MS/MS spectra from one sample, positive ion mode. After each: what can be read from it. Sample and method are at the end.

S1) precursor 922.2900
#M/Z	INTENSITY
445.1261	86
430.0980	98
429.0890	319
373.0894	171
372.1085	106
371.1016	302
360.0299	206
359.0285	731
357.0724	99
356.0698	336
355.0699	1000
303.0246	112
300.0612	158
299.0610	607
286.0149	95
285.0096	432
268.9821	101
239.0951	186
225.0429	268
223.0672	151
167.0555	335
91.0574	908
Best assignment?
Reads as siloxane background ion. Confidence 0.95. Eluted at 543 s.

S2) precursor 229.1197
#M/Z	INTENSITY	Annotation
229.1235	243
206.1064	109
190.1110	56
189.1133	161
188.1081	1000
188.0939	274	C9H10N5+ (loss of C2H3N)
187.0978	386	C10H11N4+ (loss of CH2N2)
163.0977	98	C8H11N4+ (loss of C3H2N2)
161.0822	97	C8H9N4+ (loss of C3H4N2)
149.0841	127
148.0884	129
148.0745	102
147.0806	188
147.0667	899	C7H7N4+ (loss of C4H6N2)
146.0731	78
122.0716	113	C6H8N3+
120.0557	78	C6H6N3+
107.0613	55	C6H7N2+
106.0400	346	C5H4N3+
95.0865	61	C7H11+
95.0612	68	C5H7N2+
81.0456	57	C4H5N2+
Best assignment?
Best ion formula, uncertain: C11H13N6+. Confidence 0.57. Eluted at 529 s.

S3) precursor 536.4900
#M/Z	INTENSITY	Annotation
536.4978	184
379.3128	208
299.3109	74
299.0625	121
284.3355	73
282.2785	422	C18H36NO+
281.2947	140
264.2718	40
240.1517	123
239.1488	843	C10H23O6+
239.1268	42
177.1121	158
151.0980	39
134.0909	28
133.0859	761
109.1017	28
107.0710	36
95.0865	87	C7H11+
89.0597	1000
85.1013	256	C6H13+
83.0863	29
81.0707	34
Best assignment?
Best ion formula, uncertain: C30H66NO6+. Confidence 0.80. Eluted at 535 s.

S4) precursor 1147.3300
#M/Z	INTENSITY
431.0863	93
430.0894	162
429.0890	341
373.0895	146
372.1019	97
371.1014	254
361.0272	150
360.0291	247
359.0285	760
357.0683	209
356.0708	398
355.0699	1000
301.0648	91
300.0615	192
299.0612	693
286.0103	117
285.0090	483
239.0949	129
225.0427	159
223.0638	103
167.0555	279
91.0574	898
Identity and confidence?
Reads as siloxane background ion. Confidence 0.95. Eluted at 555 s.

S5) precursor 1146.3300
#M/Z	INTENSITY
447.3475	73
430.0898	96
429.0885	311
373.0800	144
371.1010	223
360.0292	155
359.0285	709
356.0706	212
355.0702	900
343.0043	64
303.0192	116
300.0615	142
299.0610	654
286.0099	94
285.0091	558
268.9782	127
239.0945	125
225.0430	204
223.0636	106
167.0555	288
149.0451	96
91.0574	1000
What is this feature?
Reads as siloxane background ion. Confidence 0.95. Eluted at 537 s.

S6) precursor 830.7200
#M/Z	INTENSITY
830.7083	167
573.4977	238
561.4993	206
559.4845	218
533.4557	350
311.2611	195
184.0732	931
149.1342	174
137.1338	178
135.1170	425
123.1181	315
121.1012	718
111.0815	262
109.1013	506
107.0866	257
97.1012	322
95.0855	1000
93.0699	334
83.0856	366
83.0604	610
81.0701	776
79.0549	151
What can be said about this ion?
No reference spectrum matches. No confident formula. Small ions: 137.1338 C10H17+, 135.1170 C10H15+, 123.1181 C9H15+, 121.1012 C9H13+, 111.0815 C7H11O+, 109.1013 C8H13+, 107.0866 C8H11+, 97.1012 C7H13+, 95.0855 C7H11+, 93.0699 C7H9+, 83.0856 C6H11+, 83.0604 C4H7N2+, 81.0701 C6H9+, 79.0549 C6H7+. Eluted at 522 s.

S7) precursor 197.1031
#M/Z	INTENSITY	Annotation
197.1061	323
179.0928	1000	C8H11N4O+ (loss of H2O)
159.0685	108
158.0590	200
157.0530	83
155.0929	653	C6H11N4O+ (loss of C2H2O)
151.0980	430	C7H11N4+ (loss of CH2O2)
138.0679	84
137.0822	684	C6H9N4+ (loss of C2H4O2)
117.0335	75
113.0822	578	C4H9N4+ (loss of C4H4O2)
112.0879	88	C5H10N3+ (loss of C3H3NO2)
111.0927	69	C6H11N2+ (loss of C2H2N2O2)
110.0713	493	C5H8N3+ (loss of C3H5NO2)
109.1024	69
100.0767	90	C5H10NO+ (loss of C3H3N3O)
97.0769	76	C5H9N2+
96.0565	104	C4H6N3+
95.0855	178
93.0709	76
85.0768	80	C4H9N2+
81.0701	127	C6H9+
Identity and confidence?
C8H13N4O2+; most likely C8H12N4O2 as [M+H]+. No structure assigned. Confidence 0.86. Eluted at 534 s.

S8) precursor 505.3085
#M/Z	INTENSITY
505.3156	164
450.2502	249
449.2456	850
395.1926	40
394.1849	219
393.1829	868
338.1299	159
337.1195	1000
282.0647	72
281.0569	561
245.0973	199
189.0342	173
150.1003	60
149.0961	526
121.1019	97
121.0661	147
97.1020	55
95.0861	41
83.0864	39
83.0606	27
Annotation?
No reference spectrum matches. No confident formula. Mass differences fit C4H8 to 449.2456. Small ions: 121.1019 C9H13+, 121.0661 C8H9O+, 97.1020 C7H13+. Eluted at 505 s.

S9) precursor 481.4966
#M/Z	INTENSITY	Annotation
447.3536	109
285.2822	222
258.2549	231
257.2475	1000	C16H33O2+
256.3015	76
247.2290	77
239.0674	62
229.2160	931	C14H29O2+
210.1411	64
201.1877	284
145.1244	92
135.1186	74
131.1081	99
117.0918	115	C6H13O2+
109.1020	110	C8H13+
103.0755	512	C5H11O2+
97.1022	107	C7H13+
95.0862	90	C7H11+
89.0597	751
85.9163	57
85.1013	729	C6H13+
81.0707	94	C6H9+
Best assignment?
[M+H]+ of C32H64O2; a weak lead is 1-O-hexadecyl hexadecanoate, CCCCCCCCCCCCCCCCOC(=O)CCCCCCCCCCCCCCC or something close to it. Likely class: Fatty Acyls. Confidence 0.52. Eluted at 567 s.
Chance of each structure for C32H64O2 [M+H]+: 17% 1-O-hexadecyl hexadecanoate, CCCCCCCCCCCCCCCCOC(=O)CCCCCCCCCCCCCCC | 7% ethyl triacontanoate, CCCCCCCCCCCCCCCCCCCCCCCCCCCCCC(=O)OCC | 3% decyl docosanoate, CCCCCCCCCCCCCCCCCCCCCC(=O)OCCCCCCCCCC | 73% something else

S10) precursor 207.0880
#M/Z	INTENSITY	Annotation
188.1062	124
179.0927	405	C8H11N4O+ (loss of CO)
166.1109	178
166.0498	378
165.1133	257
165.0791	160
164.0954	128
163.0980	237	C8H11N4+ (loss of CO2)
161.0822	248	C8H9N4+ (loss of CH2O2)
150.0664	100	C7H8N3O+ (loss of C2H3NO)
149.0840	102
148.0865	162	C8H10N3+ (loss of CHNO2)
137.0822	1000	C6H9N4+ (loss of C3H2O2)
125.0835	114
124.0871	176	C6H10N3+ (loss of C3HNO2)
123.0793	255
122.0713	224	C6H8N3+ (loss of C3H3NO2)
110.0713	111	C5H8N3+ (loss of C4H3NO2)
97.0763	99	C5H9N2+
95.0603	204	C5H7N2+
83.0605	115	C4H7N2+
82.0526	102
Best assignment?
Best ion formula, uncertain: C9H11N4O2+. Confidence 0.63. Eluted at 567 s.

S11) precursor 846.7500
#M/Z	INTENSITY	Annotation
601.5315	223
576.5067	388
575.5037	1000	C37H67O4+
573.4987	217
561.4926	281	C36H65O4+
550.5031	216
549.4891	447	C35H65O4+
548.4880	268	C31H66NO6+
547.4722	716	C35H63O4+
311.2633	201
137.1340	194
135.1171	375	C10H15+
123.1184	263
121.1012	486	C9H13+
109.1012	370	C8H13+
107.0865	196	C8H11+
97.1014	337	C7H13+
95.0855	754	C7H11+
93.0698	287	C7H9+
85.0762	286
83.0857	445	C6H11+
81.0701	645	C6H9+
What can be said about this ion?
Best ion formula, uncertain: C53H100NO6+. Likely class: Glycerolipids. Confidence 0.88. Eluted at 541 s.

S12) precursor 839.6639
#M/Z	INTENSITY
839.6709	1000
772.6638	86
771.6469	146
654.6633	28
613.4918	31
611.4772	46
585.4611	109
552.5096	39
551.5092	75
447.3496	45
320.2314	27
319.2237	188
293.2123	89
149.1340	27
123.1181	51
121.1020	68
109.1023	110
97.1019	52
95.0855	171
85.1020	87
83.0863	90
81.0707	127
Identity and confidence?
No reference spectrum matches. No confident formula. Small ions: 123.1181 C9H15+, 121.1020 C9H13+, 109.1023 C8H13+, 97.1019 C7H13+, 95.0855 C7H11+, 85.1020 C6H13+, 83.0863 C6H11+, 81.0707 C6H9+. Eluted at 525 s.

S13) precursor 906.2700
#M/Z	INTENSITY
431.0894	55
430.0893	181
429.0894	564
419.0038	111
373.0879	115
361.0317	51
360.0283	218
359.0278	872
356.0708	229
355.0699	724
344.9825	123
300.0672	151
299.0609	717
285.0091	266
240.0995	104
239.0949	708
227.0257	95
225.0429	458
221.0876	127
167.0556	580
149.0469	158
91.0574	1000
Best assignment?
Reads as siloxane background ion. Confidence 0.95. Eluted at 568 s.

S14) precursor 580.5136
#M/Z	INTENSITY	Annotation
564.5484	52
471.2478	32
447.3537	43
424.3413	39
423.3394	122
314.3074	43	C19H40NO2+
300.2947	128
296.2969	38
284.1805	30
283.1745	440	C12H27O7+
282.2823	50
264.2707	44	C18H34N+
177.1150	177
141.1651	31
134.0905	34
133.0860	667
109.1022	39
90.0633	38
89.0598	1000
85.1012	329	C6H13+
83.0863	51	C6H11+
81.0706	48	C6H9+
Identity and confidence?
C32H70NO7+; most likely C32H66O7 as [M+NH4]+. No structure assigned. Likely class: Organooxygen compounds. Confidence 0.79. Eluted at 533 s.
Chance of each structure for C32H66O7 [M+NH4]+: 10% CCCCCCCCCCOCCOCCOCCOCCOCCOCCOCCCCCCCCCC | 10% CCCCCCCCCCCCCCCCCCCCOCCOCCOCCOCCOCCOCCO (in silico) | 80% something else

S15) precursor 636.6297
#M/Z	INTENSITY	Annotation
365.3846	177
337.3528	129
311.2933	237	C20H39O2+
283.2621	262	C18H35O2+
268.2653	107	C17H34NO+
264.2689	333	C18H34N+
251.2604	234
250.2527	1000	C17H32N+
237.2231	103	C16H29O+
236.2372	344	C16H30N+
219.2137	68
149.1341	103
135.1173	81	C10H15+
123.1181	170	C9H15+
121.1025	184	C9H13+
111.1183	120
109.1013	214	C8H13+
97.1012	253	C7H13+
95.0856	324	C7H11+
85.0657	103	C5H9O+
83.0856	268	C6H11+
81.0701	233	C6H9+
What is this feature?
Best ion formula, uncertain: C41H82NO3+. Confidence 0.59. Eluted at 554 s.

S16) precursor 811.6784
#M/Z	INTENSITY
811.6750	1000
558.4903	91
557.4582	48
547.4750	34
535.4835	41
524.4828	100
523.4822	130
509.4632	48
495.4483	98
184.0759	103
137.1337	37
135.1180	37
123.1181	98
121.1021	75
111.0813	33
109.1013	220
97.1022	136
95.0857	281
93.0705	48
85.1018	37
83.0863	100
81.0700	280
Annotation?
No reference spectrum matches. No confident formula. Small ions: 137.1337 C10H17+, 135.1180 C10H15+, 123.1181 C9H15+, 121.1021 C9H13+, 111.0813 C7H11O+, 109.1013 C8H13+, 97.1022 C7H13+, 95.0857 C7H11+, 93.0705 C7H9+, 85.1018 C6H13+, 83.0863 C6H11+, 81.0700 C6H9+. Eluted at 517 s.

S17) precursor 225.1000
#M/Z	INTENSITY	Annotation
197.1036	237	C8H13N4O2+ (loss of CO)
186.0799	216
185.0849	134
183.0878	441	C7H11N4O2+ (loss of C2H2O)
180.0983	101
179.0929	1000	C8H11N4O+ (loss of CH2O2)
165.0772	594	C7H9N4O+ (loss of C2H4O2)
161.9696	272
161.0823	184	C8H9N4+ (loss of CH2O2 + H2O)
155.0926	264	C6H11N4O+ (loss of C3H2O2)
141.0771	176	C5H9N4O+ (loss of C4H4O2)
137.0822	745	C6H9N4+ (loss of C3H4O3)
117.9799	232
114.9576	88
113.0821	339	C4H9N4+
109.1013	138
96.0567	91
95.0854	285	C7H11+
95.0614	86	C5H7N2+
90.9766	113
83.0864	103	C6H11+
81.0702	169	C6H9+
What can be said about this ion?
C9H13N4O3+; most likely C9H12N4O3 as [M+H]+. No structure assigned. Confidence 0.75. Eluted at 539 s.

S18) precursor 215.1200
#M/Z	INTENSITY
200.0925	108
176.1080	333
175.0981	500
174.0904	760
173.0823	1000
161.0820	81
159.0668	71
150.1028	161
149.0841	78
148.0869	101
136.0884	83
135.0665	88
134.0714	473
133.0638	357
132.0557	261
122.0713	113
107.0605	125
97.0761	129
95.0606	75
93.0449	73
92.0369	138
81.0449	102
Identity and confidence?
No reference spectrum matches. No confident formula. Small ions: 97.0761 C5H9N2+, 95.0606 C5H7N2+, 81.0449 C4H5N2+. Eluted at 558 s.

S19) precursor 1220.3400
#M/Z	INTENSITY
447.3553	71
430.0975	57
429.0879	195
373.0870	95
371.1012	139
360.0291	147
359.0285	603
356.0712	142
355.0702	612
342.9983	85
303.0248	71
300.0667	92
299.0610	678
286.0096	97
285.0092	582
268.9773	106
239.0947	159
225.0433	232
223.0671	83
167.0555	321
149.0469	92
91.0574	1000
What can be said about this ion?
Reads as siloxane background ion. Confidence 0.95. Eluted at 557 s.

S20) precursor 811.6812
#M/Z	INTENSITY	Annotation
811.6776	1000	C50H92NaO6+ (precursor)
698.6574	25
587.4747	26
585.4634	34
557.4591	40	C36H61O4+
549.4929	30
535.4875	24	C36H64NaO+
522.4651	31
521.4625	87
319.2310	26
311.2617	30
293.2134	23	C18H29O3+
291.1982	25
135.1173	26	C10H15+
121.1023	40	C9H13+
109.1021	47	C8H13+
107.0860	32	C8H11+
97.1020	30	C7H13+
95.0865	135	C7H11+
93.0709	25	C7H9+
83.0863	36	C6H11+
81.0708	118	C6H9+
Best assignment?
Best ion formula, uncertain: C50H92NaO6+. Eluted at 555 s.

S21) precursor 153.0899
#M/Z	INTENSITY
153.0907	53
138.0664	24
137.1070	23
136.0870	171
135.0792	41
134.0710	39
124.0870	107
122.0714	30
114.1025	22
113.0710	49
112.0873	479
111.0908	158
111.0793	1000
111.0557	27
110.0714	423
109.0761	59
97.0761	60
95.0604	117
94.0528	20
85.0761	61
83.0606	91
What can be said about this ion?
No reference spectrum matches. Candidate ion formulas, none certain: C9H13O2+ (42% of fragment height). Mass differences fit C2H2O to 111.0793. Eluted at 516 s.

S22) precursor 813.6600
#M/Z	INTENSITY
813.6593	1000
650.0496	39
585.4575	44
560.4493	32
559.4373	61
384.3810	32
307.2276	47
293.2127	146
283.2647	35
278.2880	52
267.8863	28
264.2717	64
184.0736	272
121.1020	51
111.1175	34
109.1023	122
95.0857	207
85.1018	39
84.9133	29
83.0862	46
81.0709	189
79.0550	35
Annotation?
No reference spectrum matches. No confident formula. Small ions: 121.1020 C9H13+, 111.1175 C8H15+, 109.1023 C8H13+, 95.0857 C7H11+, 85.1018 C6H13+, 83.0862 C6H11+, 81.0709 C6H9+, 79.0550 C6H7+. Eluted at 523 s.

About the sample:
Acquired on: Q Exactive
Preparation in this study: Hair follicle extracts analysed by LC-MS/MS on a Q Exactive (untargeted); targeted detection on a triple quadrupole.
Run details: run type: standard
Project: hair follicles propimycin detection
Keywords: skin, hair follicles, antibiotics, propimycin, cyclic peptide
MassIVE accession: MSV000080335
